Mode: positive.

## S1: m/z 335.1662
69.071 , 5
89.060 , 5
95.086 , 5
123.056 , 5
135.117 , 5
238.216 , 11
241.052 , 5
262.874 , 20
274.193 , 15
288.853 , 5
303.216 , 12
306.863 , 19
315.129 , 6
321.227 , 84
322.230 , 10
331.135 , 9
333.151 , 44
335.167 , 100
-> By mass alone: 135.117 C10H15+, 123.056 C6H7N2O+, 95.086 C7H11+, 89.060 C4H9O2+, 69.071 C5H9+. No formula scored well. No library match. Eluted at 30.1 min.

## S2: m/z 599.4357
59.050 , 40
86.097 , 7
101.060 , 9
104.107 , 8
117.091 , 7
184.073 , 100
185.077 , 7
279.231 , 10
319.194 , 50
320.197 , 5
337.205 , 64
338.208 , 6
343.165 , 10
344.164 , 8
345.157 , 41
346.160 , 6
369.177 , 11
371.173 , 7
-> By mass alone: 117.091 C6H13O2+, 104.107 C5H14NO+, 101.060 C5H9O2+, 86.097 C5H12N+, 59.050 C3H7O+. No formula scored well. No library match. Eluted at 30.0 min.

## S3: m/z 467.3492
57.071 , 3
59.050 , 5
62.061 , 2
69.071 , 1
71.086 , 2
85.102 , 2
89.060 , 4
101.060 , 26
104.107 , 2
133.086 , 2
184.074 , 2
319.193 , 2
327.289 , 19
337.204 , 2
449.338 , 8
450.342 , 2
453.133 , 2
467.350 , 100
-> Formula candidates: C24H52O6P+ (75% of fragment height); C29H48NaO3+ (71% of fragment height); C26H47N2O5+ (80% of fragment height). The first would be C24H51O6P as [M+H]+. Under C24H52O6P+: fragment formulas: 449.338 C24H50O5P+, 327.289 C20H39O3+, 101.060 C5H9O2+, 85.102 C6H13+, 71.086 C5H11+, 59.050 C3H7O+, 57.071 C4H9+. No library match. Eluted at 29.8 min.

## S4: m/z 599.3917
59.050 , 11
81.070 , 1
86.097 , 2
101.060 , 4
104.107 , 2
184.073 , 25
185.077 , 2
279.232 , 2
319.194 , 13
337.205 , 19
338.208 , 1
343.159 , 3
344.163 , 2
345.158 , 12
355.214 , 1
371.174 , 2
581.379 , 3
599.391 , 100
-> By mass alone: 104.107 C5H14NO+, 101.060 C5H9O2+, 86.097 C5H12N+, 59.050 C3H7O+. No formula scored well. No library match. Eluted at 30.1 min.

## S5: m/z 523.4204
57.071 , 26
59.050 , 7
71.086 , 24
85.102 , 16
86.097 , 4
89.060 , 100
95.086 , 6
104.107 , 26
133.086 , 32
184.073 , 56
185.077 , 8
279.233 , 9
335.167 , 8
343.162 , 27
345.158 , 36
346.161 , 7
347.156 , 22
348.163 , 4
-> By mass alone: 104.107 C5H14NO+, 95.086 C7H11+, 89.060 C4H9O2+, 85.102 C6H13+, 71.086 C5H11+, 59.050 C3H7O+, 57.071 C4H9+. Possible markers: 104.107 (choline), 89.060 (polyethylene glycol unit). No formula scored well. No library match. Eluted at 30.1 min.

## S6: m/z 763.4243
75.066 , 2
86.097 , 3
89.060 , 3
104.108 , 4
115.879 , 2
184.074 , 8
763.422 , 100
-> By mass alone: 104.108 C5H14NO+, 89.060 C4H9O2+, 86.097 C5H12N+. Possible markers: 104.108 (choline), 89.060 (polyethylene glycol unit). No formula scored well. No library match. Eluted at 29.8 min.

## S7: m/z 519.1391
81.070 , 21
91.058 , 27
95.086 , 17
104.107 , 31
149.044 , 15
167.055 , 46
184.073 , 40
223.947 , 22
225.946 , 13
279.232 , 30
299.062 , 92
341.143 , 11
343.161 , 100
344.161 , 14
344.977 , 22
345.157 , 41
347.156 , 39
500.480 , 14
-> Likely metal adduct ion. This scan alone may not settle the call. Estimated probability 0.79. Eluted at 30.0 min.

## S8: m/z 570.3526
59.050 , 9 <C3H7O+>
81.070 , 4
86.097 , 22 <C5H12N+>
87.045 , 5 <C4H7O2+>
89.060 , 9
95.086 , 2
101.060 , 7 <C5H9O2+>
104.107 , 100 <C5H14NO+>
146.982 , 34 <C2H5NaO4P+>
223.947 , 5
317.145 , 6
343.160 , 2
355.178 , 16
365.304 , 8 <C21H42NaO3+>
369.354 , 2
509.180 , 6
511.280 , 99 <C25H45NaO7P+>
512.283 , 12
-> Tentatively the lipid LPC 20:2 (C28H54NO7P, [M+Na]+). Estimated probability 0.53. Eluted at 29.9 min.

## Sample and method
Sample origin: Bathymodiolus azoricus
Mass spectrometer: Q Exactive
Preparation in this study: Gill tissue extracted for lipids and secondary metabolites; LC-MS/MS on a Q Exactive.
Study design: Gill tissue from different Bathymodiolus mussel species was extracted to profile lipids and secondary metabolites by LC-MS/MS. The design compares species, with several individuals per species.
Material: gill tissue
Project: Bathymodiolus comp
Keywords: metabolomics
Accession: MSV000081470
